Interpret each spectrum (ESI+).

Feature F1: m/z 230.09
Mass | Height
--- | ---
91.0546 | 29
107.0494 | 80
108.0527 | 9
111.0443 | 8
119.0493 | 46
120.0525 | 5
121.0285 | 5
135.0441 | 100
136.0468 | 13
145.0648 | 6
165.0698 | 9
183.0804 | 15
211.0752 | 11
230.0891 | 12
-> Likely O=C1C=C(C=Cc2ccc(O)cc2)C=C(O)C1 (C14H12O3, [M+H]+). What was isolated is the M+1 isotope of that ion. Confidence 0.70. Retention 2.4 min.

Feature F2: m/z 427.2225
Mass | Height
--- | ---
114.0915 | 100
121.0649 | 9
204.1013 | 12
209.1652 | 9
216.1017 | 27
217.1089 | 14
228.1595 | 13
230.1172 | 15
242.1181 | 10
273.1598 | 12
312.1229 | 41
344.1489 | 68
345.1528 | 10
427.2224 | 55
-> Low-mass fragments fit 121.0649 C8H9O+, 114.0915 C6H12NO+. No confident formula. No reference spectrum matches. Retention 2.5 min.

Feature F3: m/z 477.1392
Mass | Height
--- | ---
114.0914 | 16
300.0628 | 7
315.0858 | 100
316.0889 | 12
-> Low-mass fragments fit 114.0914 C6H12NO+. No confident formula. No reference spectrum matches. Retention 2.6 min.

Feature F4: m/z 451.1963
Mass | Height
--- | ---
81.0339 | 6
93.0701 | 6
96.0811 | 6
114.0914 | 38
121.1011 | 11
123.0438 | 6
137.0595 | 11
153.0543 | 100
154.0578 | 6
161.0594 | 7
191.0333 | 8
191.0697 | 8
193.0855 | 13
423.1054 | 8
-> Low-mass fragments fit 114.0914 C6H12NO+, 96.0811 C6H10N+, 93.0701 C7H9+, 81.0339 C5H5O+. No confident formula. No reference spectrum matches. Retention 2.7 min.

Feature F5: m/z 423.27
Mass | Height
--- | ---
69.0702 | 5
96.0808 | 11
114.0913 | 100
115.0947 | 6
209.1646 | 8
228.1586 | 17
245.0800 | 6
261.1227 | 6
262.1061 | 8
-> Low-mass fragments fit 114.0913 C6H12NO+, 96.0808 C6H10N+, 69.0702 C5H9+. No confident formula. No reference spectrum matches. Retention 2.8 min.

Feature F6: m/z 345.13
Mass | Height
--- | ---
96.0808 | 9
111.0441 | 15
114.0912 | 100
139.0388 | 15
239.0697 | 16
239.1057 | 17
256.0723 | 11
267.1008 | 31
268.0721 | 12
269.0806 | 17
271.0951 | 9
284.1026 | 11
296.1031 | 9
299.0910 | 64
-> Low-mass fragments fit 111.0441 C6H7O2+, 96.0808 C6H10N+. No confident formula. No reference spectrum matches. Retention 2.9 min.

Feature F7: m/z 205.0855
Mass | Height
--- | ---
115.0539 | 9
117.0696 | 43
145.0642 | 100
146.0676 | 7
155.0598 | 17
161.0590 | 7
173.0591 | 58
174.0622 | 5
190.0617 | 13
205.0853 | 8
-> Low-mass fragments fit 117.0696 C9H9+, 115.0539 C9H7+. No confident formula. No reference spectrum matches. Retention 3.0 min.

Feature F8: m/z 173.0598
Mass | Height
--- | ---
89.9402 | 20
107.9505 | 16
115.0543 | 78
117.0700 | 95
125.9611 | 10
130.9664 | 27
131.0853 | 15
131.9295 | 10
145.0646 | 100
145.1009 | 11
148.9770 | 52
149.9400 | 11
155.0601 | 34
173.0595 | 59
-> Low-mass fragments fit 117.0700 C9H9+, 115.0543 C9H7+. No confident formula. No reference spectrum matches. Retention 3.0 min.

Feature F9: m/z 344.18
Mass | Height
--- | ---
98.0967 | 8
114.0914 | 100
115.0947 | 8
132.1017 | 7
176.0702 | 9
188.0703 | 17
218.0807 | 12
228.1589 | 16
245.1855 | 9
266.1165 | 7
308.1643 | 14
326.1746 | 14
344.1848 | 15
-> Low-mass fragments fit 114.0914 C6H12NO+, 98.0967 C6H12N+. No confident formula. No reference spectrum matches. Retention 3.0 min.

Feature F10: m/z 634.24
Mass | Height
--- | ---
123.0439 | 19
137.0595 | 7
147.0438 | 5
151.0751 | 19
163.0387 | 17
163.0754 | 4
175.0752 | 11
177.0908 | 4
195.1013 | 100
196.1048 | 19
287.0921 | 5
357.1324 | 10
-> No confident formula. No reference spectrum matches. Retention 3.0 min.

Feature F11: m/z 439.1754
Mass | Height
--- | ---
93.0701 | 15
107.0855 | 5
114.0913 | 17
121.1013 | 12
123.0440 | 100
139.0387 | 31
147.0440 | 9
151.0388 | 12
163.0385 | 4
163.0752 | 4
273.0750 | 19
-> Low-mass fragments fit 114.0913 C6H12NO+, 107.0855 C8H11+, 93.0701 C7H9+. No confident formula. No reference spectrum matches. Retention 3.0 min.

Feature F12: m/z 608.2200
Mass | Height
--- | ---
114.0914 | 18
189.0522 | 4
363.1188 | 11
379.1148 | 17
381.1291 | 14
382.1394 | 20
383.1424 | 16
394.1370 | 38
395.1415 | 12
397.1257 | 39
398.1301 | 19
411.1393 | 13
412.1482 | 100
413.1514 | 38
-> Likely formula C31H36O11 ([M+Na]+, ion C31H36NaO11+). What was isolated is the M+1 isotope of that ion. Confidence 0.78. Retention 3.1 min.

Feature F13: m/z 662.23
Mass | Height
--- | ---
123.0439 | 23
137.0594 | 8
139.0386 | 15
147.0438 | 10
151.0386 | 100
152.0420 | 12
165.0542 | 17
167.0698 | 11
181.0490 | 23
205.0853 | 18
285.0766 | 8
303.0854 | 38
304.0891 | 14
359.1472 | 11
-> Best ion formula, uncertain: C36H37O12+. What was isolated is the M+1 isotope of that ion. Confidence 0.68. Retention 3.1 min.

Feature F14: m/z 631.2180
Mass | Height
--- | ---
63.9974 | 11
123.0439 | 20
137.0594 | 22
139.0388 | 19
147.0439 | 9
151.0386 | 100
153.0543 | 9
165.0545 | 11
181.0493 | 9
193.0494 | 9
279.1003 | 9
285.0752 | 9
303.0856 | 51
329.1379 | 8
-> No confident formula. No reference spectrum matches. Retention 3.2 min.

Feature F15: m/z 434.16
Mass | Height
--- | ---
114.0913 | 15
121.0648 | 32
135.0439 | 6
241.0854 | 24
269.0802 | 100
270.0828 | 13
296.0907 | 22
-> Low-mass fragments fit 121.0648 C8H9O+. No confident formula. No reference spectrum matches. Retention 3.2 min.

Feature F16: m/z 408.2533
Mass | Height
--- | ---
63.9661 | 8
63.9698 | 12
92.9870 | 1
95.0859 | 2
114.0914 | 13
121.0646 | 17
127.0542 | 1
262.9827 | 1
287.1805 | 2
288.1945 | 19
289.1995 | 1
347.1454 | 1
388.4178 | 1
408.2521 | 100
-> Low-mass fragments fit 127.0542 C10H7+, 114.0914 C6H12NO+, 95.0859 C7H11+. No confident formula. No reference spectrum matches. Retention 3.2 min.

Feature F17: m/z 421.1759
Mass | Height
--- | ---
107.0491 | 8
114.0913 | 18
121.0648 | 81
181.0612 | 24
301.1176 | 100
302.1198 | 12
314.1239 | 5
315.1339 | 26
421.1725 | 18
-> Low-mass fragments fit 121.0648 C8H9O+, 114.0913 C6H12NO+, 107.0491 C7H7O+. No confident formula. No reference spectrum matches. Retention 3.3 min.

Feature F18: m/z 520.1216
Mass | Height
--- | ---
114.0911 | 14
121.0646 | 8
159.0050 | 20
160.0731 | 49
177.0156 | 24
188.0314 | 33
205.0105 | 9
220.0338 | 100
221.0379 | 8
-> No confident formula. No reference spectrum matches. Retention 3.3 min.

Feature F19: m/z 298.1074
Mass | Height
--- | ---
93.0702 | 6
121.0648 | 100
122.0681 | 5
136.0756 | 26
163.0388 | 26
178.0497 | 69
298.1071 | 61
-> Low-mass fragments fit 121.0648 C8H9O+, 93.0702 C7H9+. No confident formula. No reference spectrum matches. Retention 3.3 min.

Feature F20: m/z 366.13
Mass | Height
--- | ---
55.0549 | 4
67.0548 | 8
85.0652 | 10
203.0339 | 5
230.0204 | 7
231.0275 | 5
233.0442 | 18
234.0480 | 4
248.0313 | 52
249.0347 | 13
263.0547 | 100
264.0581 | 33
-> Low-mass fragments fit 85.0652 C5H9O+, 67.0548 C5H7+. No confident formula. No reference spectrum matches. Retention 3.3 min.

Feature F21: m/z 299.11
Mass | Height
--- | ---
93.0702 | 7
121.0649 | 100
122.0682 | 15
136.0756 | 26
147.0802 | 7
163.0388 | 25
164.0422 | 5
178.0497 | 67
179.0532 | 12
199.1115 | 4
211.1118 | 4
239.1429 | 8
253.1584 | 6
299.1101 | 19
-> Low-mass fragments fit 121.0649 C8H9O+, 93.0702 C7H9+. No confident formula. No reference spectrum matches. Retention 3.3 min.

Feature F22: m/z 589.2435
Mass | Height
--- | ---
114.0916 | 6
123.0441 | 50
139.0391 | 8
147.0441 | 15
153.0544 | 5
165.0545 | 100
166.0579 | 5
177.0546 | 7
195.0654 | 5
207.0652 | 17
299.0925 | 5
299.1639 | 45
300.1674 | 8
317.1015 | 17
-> Low-mass fragments fit 139.0391 C7H7O3+, 123.0441 C7H7O2+, 114.0916 C6H12NO+. No confident formula. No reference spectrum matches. Retention 3.3 min.

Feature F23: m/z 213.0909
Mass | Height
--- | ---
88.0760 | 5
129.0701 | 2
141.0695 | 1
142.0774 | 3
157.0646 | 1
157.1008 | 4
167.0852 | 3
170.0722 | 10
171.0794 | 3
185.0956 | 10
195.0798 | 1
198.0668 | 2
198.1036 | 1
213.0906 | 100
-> Low-mass fragments fit 157.1008 C12H13+, 141.0695 C11H9+, 129.0701 C10H9+, 88.0760 C4H10NO+. No confident formula. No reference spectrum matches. Retention 3.4 min.

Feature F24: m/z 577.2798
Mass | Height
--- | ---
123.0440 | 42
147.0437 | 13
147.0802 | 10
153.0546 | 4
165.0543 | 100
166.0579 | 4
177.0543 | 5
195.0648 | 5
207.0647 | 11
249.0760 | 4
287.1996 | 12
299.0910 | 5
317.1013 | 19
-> No confident formula. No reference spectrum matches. Retention 3.4 min.

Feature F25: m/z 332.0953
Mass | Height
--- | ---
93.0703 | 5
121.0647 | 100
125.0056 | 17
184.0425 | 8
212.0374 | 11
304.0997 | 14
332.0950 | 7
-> Low-mass fragments fit 93.0703 C7H9+. No confident formula. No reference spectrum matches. Retention 3.5 min.

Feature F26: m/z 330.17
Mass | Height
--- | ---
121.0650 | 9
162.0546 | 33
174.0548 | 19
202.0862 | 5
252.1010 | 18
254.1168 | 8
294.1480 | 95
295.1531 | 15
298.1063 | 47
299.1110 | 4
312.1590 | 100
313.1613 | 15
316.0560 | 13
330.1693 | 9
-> Low-mass fragments fit 121.0650 C8H9O+. No confident formula. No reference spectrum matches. Retention 3.5 min.

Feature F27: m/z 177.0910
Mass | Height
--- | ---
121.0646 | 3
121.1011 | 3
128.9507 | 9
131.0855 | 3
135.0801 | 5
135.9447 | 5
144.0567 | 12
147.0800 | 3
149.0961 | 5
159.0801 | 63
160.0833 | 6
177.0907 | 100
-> Low-mass fragments fit 149.0961 C10H13O+, 131.0855 C10H11+. No confident formula. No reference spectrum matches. Retention 3.5 min.

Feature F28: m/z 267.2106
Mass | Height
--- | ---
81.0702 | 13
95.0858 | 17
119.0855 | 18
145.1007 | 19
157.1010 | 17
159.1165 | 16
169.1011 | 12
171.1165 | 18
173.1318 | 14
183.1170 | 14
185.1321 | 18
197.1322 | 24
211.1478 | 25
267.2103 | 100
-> Low-mass fragments fit 171.1165 C13H15+, 169.1011 C13H13+, 159.1165 C12H15+, 157.1010 C12H13+, 145.1007 C11H13+, 119.0855 C9H11+, 95.0858 C7H11+, 81.0702 C6H9+. No confident formula. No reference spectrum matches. Retention 3.6 min.

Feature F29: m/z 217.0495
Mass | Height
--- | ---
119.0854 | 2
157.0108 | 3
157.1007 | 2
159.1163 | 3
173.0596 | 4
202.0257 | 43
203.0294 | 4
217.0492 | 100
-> No confident formula. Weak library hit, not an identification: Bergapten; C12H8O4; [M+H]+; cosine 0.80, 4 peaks. Retention 3.6 min.

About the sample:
Source: Euphorbiaceae
MS platform: Q-Exactive Plus
Preparation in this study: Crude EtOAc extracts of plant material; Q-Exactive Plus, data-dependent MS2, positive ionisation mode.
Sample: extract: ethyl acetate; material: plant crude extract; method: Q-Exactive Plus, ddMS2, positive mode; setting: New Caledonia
Data set: New Caledonian Euphorbiaceae part1
